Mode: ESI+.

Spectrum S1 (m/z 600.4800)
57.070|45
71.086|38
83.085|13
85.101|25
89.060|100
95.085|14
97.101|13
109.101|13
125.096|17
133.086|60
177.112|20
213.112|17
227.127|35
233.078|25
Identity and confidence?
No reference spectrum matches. Ranked ion formulas (unconfirmed): C34H66NO7+ (95% of fragment height). Small ions: 109.101 C8H13+, 97.101 C7H13+, 95.085 C7H11+, 89.060 C4H9O2+, 85.101 C6H13+, 83.085 C6H11+, 71.086 C5H11+, 57.070 C4H9+. Possible markers: 89.060 (polyethylene glycol unit). Observed at 5.3 min.

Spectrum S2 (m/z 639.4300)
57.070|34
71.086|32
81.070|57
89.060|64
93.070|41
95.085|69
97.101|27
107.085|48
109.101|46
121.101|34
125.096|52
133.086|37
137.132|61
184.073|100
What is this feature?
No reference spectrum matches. Formula: undetermined. Small ions: 137.132 C10H17+, 121.101 C9H13+, 109.101 C8H13+, 107.085 C8H11+, 97.101 C7H13+, 95.085 C7H11+, 93.070 C7H9+, 89.060 C4H9O2+, 81.070 C6H9+, 71.086 C5H11+, 57.070 C4H9+. Possible markers: 89.060 (polyethylene glycol unit). Observed at 5.3 min.

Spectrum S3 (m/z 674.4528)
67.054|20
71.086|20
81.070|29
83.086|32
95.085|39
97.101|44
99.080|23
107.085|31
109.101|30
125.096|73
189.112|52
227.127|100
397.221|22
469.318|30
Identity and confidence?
Tentative composition C35H64NO11+. Observed at 5.3 min.
Peaks: 469.318 C26H45O7+; 397.221 C21H33O7+; 227.127 C12H19O4+; 189.112 C9H17O4+; 109.101 C8H13+; 107.085 C8H11+; 99.080 C6H11O+; 97.101 C7H13+; 95.085 C7H11+; 83.086 C6H11+; 81.070 C6H9+; 71.086 C5H11+; 67.054 C5H7+

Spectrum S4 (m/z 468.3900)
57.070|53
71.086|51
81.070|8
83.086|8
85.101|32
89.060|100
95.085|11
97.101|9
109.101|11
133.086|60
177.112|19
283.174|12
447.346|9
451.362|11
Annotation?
[M+NH4]+ of C24H50O7; a weak lead is Hexaethylene glycol monododecyl ether, CCCCCCCCCCCCOCCOCCOCCOCCOCCOCCO or something close to it. Class: Organooxygen compounds. Observed at 5.3 min.
Peaks: 451.362 C24H51O7+ (NH3 lost); 283.174 C12H27O7+; 109.101 C8H13+; 97.101 C7H13+; 95.085 C7H11+; 85.101 C6H13+; 83.086 C6H11+; 81.070 C6H9+; 71.086 C5H11+; 57.070 C4H9+
Structure candidates for C24H50O7 [M+NH4]+, most likely first: Hexaethylene glycol monododecyl ether, CCCCCCCCCCCCOCCOCCOCCOCCOCCOCCO (0.54); none of these (0.46)

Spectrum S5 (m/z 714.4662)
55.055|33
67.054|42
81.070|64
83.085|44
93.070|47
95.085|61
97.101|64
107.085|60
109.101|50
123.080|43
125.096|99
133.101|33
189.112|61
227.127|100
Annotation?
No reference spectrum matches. Formula: undetermined. Small ions: 133.101 C10H13+, 109.101 C8H13+, 107.085 C8H11+, 97.101 C7H13+, 95.085 C7H11+, 93.070 C7H9+, 83.085 C6H11+, 81.070 C6H9+, 67.054 C5H7+, 55.055 C4H7+. Observed at 5.3 min.

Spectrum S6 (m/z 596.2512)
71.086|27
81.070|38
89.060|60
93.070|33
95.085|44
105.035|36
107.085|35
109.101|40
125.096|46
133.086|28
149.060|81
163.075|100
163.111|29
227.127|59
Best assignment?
C32H38NO10+; most likely C32H34O10 as [M+NH4]+. No structure assigned. A better scan would help confirm this. Observed at 5.4 min.
Peaks: 227.127 C12H19O4+; 163.111 C11H15O+; 163.075 C10H11O2+; 149.060 C9H9O2+; 133.086 C6H13O3+; 109.101 C8H13+; 107.085 C8H11+; 105.035 C7H5O+; 95.085 C7H11+; 93.070 C7H9+; 89.060 C4H9O2+; 81.070 C6H9+; 71.086 C5H11+

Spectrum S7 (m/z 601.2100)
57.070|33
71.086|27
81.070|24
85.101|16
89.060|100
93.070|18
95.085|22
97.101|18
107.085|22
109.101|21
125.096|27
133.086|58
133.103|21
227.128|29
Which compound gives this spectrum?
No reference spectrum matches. Formula: undetermined. Small ions: 109.101 C8H13+, 107.085 C8H11+, 97.101 C7H13+, 95.085 C7H11+, 93.070 C7H9+, 89.060 C4H9O2+, 85.101 C6H13+, 81.070 C6H9+, 71.086 C5H11+, 57.070 C4H9+. Possible markers: 89.060 (polyethylene glycol unit). Observed at 5.4 min.

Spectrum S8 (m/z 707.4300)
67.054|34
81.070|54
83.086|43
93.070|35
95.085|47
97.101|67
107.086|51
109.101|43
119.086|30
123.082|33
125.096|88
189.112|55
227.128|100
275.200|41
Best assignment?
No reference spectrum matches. Formula: undetermined. Small ions: 119.086 C9H11+, 109.101 C8H13+, 107.086 C8H11+, 97.101 C7H13+, 95.085 C7H11+, 93.070 C7H9+, 83.086 C6H11+, 81.070 C6H9+, 67.054 C5H7+. Observed at 5.4 min.

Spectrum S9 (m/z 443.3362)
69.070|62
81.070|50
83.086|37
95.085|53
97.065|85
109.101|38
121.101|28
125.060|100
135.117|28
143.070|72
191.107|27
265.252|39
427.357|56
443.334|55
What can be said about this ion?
[M+Na]+ of C23H48O6; a weak lead is 2-[2-[2-[2-(2-tridecoxyethoxy)ethoxy]ethoxy]ethoxy]ethanol, CCCCCCCCCCCCCOCCOCCOCCOCCOCCO or something close to it. Another ion of the same compound would help confirm this. Observed at 5.4 min.
Peaks: 443.334 C23H48NaO6+ precursor; 265.252 C16H34NaO+; 143.070 C7H11O3+; 135.117 C10H15+; 125.060 C7H9O2+; 121.101 C9H13+; 109.101 C8H13+; 97.065 C6H9O+; 95.085 C7H11+; 83.086 C6H11+; 81.070 C6H9+; 69.070 C5H9+

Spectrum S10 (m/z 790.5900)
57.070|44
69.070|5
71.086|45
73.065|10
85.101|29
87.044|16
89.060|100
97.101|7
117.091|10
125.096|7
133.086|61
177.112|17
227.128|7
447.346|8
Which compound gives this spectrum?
C39H84NO14+; most likely C39H80O14 as [M+NH4]+. No structure assigned. Class: Organooxygen compounds. Observed at 5.4 min.
Peaks: 227.128 C12H19O4+; 177.112 C8H17O4+; 133.086 C6H13O3+; 117.091 C6H13O2+; 97.101 C7H13+; 89.060 C4H9O2+; 87.044 C4H7O2+; 85.101 C6H13+; 73.065 C4H9O+; 71.086 C5H11+; 69.070 C5H9+; 57.070 C4H9+
Structure candidates for C39H80O14 [M+NH4]+, most likely first: CCCCCCCCCCCCCOCCOCCOCCOCCOCCOCCOCCOCCOCCOCCOCCOCCOCCO (0.26); CC(C)CCCCCCCCCCOCCOCCOCCOCCOCCOCCOCCOCCOCCOCCOCCOCCOCCO (0.05); none of these (0.69)

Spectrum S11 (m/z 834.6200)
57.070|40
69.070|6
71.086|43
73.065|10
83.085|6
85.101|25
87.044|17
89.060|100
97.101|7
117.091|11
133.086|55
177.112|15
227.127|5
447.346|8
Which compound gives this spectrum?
C41H88NO15+; most likely C41H84O15 as [M+NH4]+. No structure assigned. Class: Organooxygen compounds. Observed at 5.4 min.
Peaks: 447.346 C28H47O4+; 227.127 C12H19O4+; 177.112 C8H17O4+; 133.086 C6H13O3+; 117.091 C6H13O2+; 97.101 C7H13+; 89.060 C4H9O2+; 87.044 C4H7O2+; 85.101 C6H13+; 83.085 C6H11+; 73.065 C4H9O+; 71.086 C5H11+; 69.070 C5H9+; 57.070 C4H9+
Structure candidates for C41H84O15 [M+NH4]+, most likely first: CCCCCCCCCCCCCOCCOCCOCCOCCOCCOCCOCCOCCOCCOCCOCCOCCOCCOCCO (0.28); CC(C)CCCCCCCCCCOCCOCCOCCOCCOCCOCCOCCOCCOCCOCCOCCOCCOCCOCCO (0.06); none of these (0.66)

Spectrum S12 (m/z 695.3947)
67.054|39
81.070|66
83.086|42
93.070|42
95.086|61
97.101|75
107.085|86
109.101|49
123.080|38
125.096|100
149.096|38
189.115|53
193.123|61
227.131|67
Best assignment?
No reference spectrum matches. Formula: undetermined. Small ions: 109.101 C8H13+, 107.085 C8H11+, 97.101 C7H13+, 95.086 C7H11+, 93.070 C7H9+, 83.086 C6H11+, 81.070 C6H9+, 67.054 C5H7+. Observed at 5.4 min.

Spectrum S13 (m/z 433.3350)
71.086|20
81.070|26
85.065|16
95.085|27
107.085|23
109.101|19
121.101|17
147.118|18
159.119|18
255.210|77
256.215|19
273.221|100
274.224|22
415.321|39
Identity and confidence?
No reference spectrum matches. Formula: undetermined. Small ions: 121.101 C9H13+, 109.101 C8H13+, 107.085 C8H11+, 95.085 C7H11+, 81.070 C6H9+, 71.086 C5H11+. Observed at 5.4 min.

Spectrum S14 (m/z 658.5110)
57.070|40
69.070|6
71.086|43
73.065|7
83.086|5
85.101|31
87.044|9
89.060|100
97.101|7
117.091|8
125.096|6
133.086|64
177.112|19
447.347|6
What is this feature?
[M+NH4]+ of C33H68O11; a weak lead is C13-Alcohol-10-ethoxylate, CCCCCCCCCCCCCOCCOCCOCCOCCOCCOCCOCCOCCOCCOCCO or something close to it. Class: Organooxygen compounds. Observed at 5.4 min.
Peaks: 177.112 C8H17O4+; 133.086 C6H13O3+; 117.091 C6H13O2+; 97.101 C7H13+; 89.060 C4H9O2+; 87.044 C4H7O2+; 85.101 C6H13+; 83.086 C6H11+; 73.065 C4H9O+; 71.086 C5H11+; 69.070 C5H9+; 57.070 C4H9+
Structure candidates for C33H68O11 [M+NH4]+, most likely first: C13-Alcohol-10-ethoxylate, CCCCCCCCCCCCCOCCOCCOCCOCCOCCOCCOCCOCCOCCOCCO (0.38); CC(C)CCCCCCCCCCOCCOCCOCCOCCOCCOCCOCCOCCOCCOCCO (0.04); none of these (0.58)

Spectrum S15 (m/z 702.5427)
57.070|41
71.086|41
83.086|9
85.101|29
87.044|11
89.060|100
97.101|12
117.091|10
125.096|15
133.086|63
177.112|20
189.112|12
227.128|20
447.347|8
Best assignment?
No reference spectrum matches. Formula: undetermined. Small ions: 97.101 C7H13+, 89.060 C4H9O2+, 87.044 C4H7O2+, 85.101 C6H13+, 83.086 C6H11+, 71.086 C5H11+, 57.070 C4H9+. Possible markers: 89.060 (polyethylene glycol unit). Observed at 5.4 min.

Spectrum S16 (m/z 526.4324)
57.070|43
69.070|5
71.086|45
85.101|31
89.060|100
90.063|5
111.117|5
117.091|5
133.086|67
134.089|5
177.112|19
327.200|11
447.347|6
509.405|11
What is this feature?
[M+NH4]+ of C27H56O8; a weak lead is CCCCCCCCCCCCCOCCOCCOCCOCCOCCOCCOCCO or something close to it. Class: Organooxygen compounds. Observed at 5.4 min.
Peaks: 509.405 C27H57O8+ (NH3 lost); 327.200 C14H31O8+; 117.091 C6H13O2+; 111.117 C8H15+; 85.101 C6H13+; 71.086 C5H11+; 69.070 C5H9+; 57.070 C4H9+
Structure candidates for C27H56O8 [M+NH4]+, most likely first: CCCCCCCCCCCCCOCCOCCOCCOCCOCCOCCOCCO (0.68); CC(C)CCCCCCCCCCOCCOCCOCCOCCOCCOCCOCCO (0.04); none of these (0.28)

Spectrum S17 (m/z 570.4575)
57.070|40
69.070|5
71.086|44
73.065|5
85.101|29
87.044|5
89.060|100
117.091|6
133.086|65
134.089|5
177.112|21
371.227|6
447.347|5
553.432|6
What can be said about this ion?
[M+NH4]+ of C29H60O9; a weak lead is CCCCCCCCCCCCCOCCOCCOCCOCCOCCOCCOCCOCCO or something close to it. Class: Organooxygen compounds. Observed at 5.4 min.
Peaks: 553.432 C29H61O9+ (NH3 lost); 371.227 C16H35O9+; 177.112 C8H17O4+; 133.086 C6H13O3+; 117.091 C6H13O2+; 89.060 C4H9O2+; 87.044 C4H7O2+; 85.101 C6H13+; 73.065 C4H9O+; 71.086 C5H11+; 69.070 C5H9+; 57.070 C4H9+
Structure candidates for C29H60O9 [M+NH4]+, most likely first: CCCCCCCCCCCCCOCCOCCOCCOCCOCCOCCOCCOCCO (0.41); CC(C)CCCCCCCCCCOCCOCCOCCOCCOCCOCCOCCOCCO (0.10); none of these (0.49)

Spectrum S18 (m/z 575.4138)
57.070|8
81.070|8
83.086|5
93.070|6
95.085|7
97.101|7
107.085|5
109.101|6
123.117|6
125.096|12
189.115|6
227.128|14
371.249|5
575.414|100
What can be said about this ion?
Tentative composition C29H60NaO9+. Another ion of the same compound would help confirm this. Observed at 5.4 min.
Peaks: 575.414 C29H60NaO9+ precursor; 227.128 C12H19O4+; 123.117 C9H15+; 109.101 C8H13+; 107.085 C8H11+; 97.101 C7H13+; 95.085 C7H11+; 93.070 C7H9+; 83.086 C6H11+; 81.070 C6H9+; 57.070 C4H9+

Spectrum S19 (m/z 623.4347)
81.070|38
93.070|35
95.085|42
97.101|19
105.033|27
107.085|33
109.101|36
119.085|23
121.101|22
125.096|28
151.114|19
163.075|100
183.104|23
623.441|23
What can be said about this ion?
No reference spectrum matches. Formula: undetermined. Small ions: 121.101 C9H13+, 119.085 C9H11+, 109.101 C8H13+, 107.085 C8H11+, 97.101 C7H13+, 95.085 C7H11+, 93.070 C7H9+, 81.070 C6H9+. Observed at 5.4 min.

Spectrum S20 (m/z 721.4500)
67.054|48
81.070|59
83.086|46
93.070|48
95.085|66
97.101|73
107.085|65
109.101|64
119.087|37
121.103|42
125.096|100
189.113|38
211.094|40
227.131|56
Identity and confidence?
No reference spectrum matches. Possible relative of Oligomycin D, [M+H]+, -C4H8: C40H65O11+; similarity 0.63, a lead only. Formula: undetermined. Small ions: 121.103 C9H13+, 109.101 C8H13+, 107.085 C8H11+, 97.101 C7H13+, 95.085 C7H11+, 93.070 C7H9+, 83.086 C6H11+, 81.070 C6H9+, 67.054 C5H7+. Observed at 5.4 min.

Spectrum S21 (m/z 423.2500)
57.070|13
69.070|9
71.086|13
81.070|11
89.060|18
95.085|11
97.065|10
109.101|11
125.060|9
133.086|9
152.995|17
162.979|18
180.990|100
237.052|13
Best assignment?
[M+H]+ of C20H39O7P; a weak lead is dibutyl 2-dibutoxyphosphorylbutanedioate, CCCCOC(=O)CC(C(=O)OCCCC)P(=O)(OCCCC)OCCCC or something close to it. Observed at 5.4 min.
Peaks: 237.052 C8H14O6P+; 180.990 C4H6O6P+; 162.979 C4H4O5P+; 152.995 C3H6O5P+; 133.086 C6H13O3+; 125.060 C7H9O2+; 109.101 C8H13+; 97.065 C6H9O+; 95.085 C7H11+; 89.060 C4H9O2+; 81.070 C6H9+; 71.086 C5H11+; 69.070 C5H9+; 57.070 C4H9+
Structure candidates for C20H39O7P [M+H]+, most likely first: dibutyl 2-dibutoxyphosphorylbutanedioate, CCCCOC(=O)CC(C(=O)OCCCC)P(=O)(OCCCC)OCCCC (0.38); (1,4-dioctoxy-1,4-dioxobutan-2-yl)phosphonic acid, CCCCCCCCOC(=O)CC(C(=O)OCCCCCCCC)P(=O)(O)O (0.11); 2-dioctoxyphosphorylbutanedioic acid, CCCCCCCCOP(=O)(OCCCCCCCC)C(CC(=O)O)C(=O)O (0.03); none of these (0.48)

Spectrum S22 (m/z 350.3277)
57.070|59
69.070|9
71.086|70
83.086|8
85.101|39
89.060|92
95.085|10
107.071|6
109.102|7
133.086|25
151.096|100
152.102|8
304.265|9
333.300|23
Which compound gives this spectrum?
[M+NH4]+ of C19H40O4; a weak lead is 2-[2-(2-tridecoxyethoxy)ethoxy]ethanol, CCCCCCCCCCCCCOCCOCCOCCO or something close to it. Class: Organooxygen compounds. Observed at 5.5 min.
Peaks: 333.300 C19H41O4+ (NH3 lost); 151.096 C6H15O4+; 109.102 C8H13+; 107.071 C4H11O3+; 95.085 C7H11+; 85.101 C6H13+; 83.086 C6H11+; 71.086 C5H11+; 69.070 C5H9+; 57.070 C4H9+
Structure candidates for C19H40O4 [M+NH4]+, most likely first: 2-[2-(2-tridecoxyethoxy)ethoxy]ethanol, CCCCCCCCCCCCCOCCOCCOCCO (0.57); 2-[2-[2-(11-methyldodecoxy)ethoxy]ethoxy]ethanol, CC(C)CCCCCCCCCCOCCOCCOCCO (0.07); none of these (0.36)

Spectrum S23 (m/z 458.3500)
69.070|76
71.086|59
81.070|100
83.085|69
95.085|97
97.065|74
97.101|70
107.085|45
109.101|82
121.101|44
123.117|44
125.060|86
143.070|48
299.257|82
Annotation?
Tentative composition C25H48NO6+. A better scan would help confirm this. Observed at 5.5 min.
Peaks: 299.257 C18H35O3+; 143.070 C7H11O3+; 125.060 C7H9O2+; 123.117 C9H15+; 121.101 C9H13+; 109.101 C8H13+; 107.085 C8H11+; 97.101 C7H13+; 97.065 C6H9O+; 95.085 C7H11+; 83.085 C6H11+; 81.070 C6H9+; 71.086 C5H11+; 69.070 C5H9+

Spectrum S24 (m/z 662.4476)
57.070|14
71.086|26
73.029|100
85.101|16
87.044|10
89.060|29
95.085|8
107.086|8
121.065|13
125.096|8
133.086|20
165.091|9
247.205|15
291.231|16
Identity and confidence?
C34H64NO11+; most likely C34H60O11 as [M+NH4]+. No structure assigned. Observed at 5.5 min.
Peaks: 291.231 C19H31O2+; 247.205 C17H27O+; 165.091 C10H13O2+; 133.086 C6H13O3+; 121.065 C8H9O+; 107.086 C8H11+; 95.085 C7H11+; 89.060 C4H9O2+; 87.044 C4H7O2+; 85.101 C6H13+; 73.029 C3H5O2+; 71.086 C5H11+; 57.070 C4H9+

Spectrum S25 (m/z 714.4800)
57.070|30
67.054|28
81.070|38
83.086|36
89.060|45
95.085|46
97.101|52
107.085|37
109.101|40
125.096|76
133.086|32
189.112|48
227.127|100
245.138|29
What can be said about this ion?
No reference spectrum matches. Formula: undetermined. Small ions: 109.101 C8H13+, 107.085 C8H11+, 97.101 C7H13+, 95.085 C7H11+, 89.060 C4H9O2+, 83.086 C6H11+, 81.070 C6H9+, 67.054 C5H7+, 57.070 C4H9+. Possible markers: 89.060 (polyethylene glycol unit). Observed at 5.5 min.

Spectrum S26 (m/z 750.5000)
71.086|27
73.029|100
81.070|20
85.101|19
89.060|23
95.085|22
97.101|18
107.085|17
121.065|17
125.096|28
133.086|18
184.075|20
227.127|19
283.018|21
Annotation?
Tentative composition C42H73NO8P+. A better scan would help confirm this. Observed at 5.5 min.
Peaks: 227.127 C12H19O4+; 184.075 C12H10NO+; 121.065 C8H9O+; 107.085 C8H11+; 97.101 C7H13+; 95.085 C7H11+; 85.101 C6H13+; 81.070 C6H9+; 73.029 C3H5O2+; 71.086 C5H11+

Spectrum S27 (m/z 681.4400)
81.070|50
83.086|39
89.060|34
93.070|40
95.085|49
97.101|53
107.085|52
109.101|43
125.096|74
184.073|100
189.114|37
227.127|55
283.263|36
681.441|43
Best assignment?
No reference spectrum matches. Formula: undetermined. Small ions: 109.101 C8H13+, 107.085 C8H11+, 97.101 C7H13+, 95.085 C7H11+, 93.070 C7H9+, 89.060 C4H9O2+, 83.086 C6H11+, 81.070 C6H9+. Possible markers: 89.060 (polyethylene glycol unit). Observed at 5.5 min.

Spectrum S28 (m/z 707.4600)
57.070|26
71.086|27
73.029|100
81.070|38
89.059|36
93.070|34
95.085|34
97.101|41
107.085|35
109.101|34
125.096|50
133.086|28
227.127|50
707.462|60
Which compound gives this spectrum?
Tentative composition C38H69NaO8P+. The call may need more than this one scan. Observed at 5.5 min.
Peaks: 707.462 C38H69NaO8P+ precursor; 109.101 C8H13+; 107.085 C8H11+; 97.101 C7H13+; 95.085 C7H11+; 93.070 C7H9+; 81.070 C6H9+; 73.029 C3H5O2+; 71.086 C5H11+; 57.070 C4H9+
Structure candidates for C38H69O8P [M+Na]+, most likely first: CCC=CCC=CCC=CCCCCCCCC(=O)OC(COC(=O)CCCCCCCCCCCCCCC)COP(=O)(O)OC (0.19); none of these (0.81)

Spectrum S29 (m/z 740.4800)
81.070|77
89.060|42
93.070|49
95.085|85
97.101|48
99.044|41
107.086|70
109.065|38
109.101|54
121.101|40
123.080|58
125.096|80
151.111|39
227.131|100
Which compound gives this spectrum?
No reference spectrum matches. Formula: undetermined. Small ions: 121.101 C9H13+, 109.101 C8H13+, 107.086 C8H11+, 97.101 C7H13+, 95.085 C7H11+, 93.070 C7H9+, 89.060 C4H9O2+, 81.070 C6H9+. Possible markers: 89.060 (polyethylene glycol unit). Observed at 5.5 min.

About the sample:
Organism: Homo sapiens
Mass spectrometer: Q Exactive
Preparation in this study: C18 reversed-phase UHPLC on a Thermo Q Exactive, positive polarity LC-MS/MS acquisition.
Method: C18 RP-UHPLC, positive mode, Q Exactive
Material: feces
Study: ONR HumanStudy
Repository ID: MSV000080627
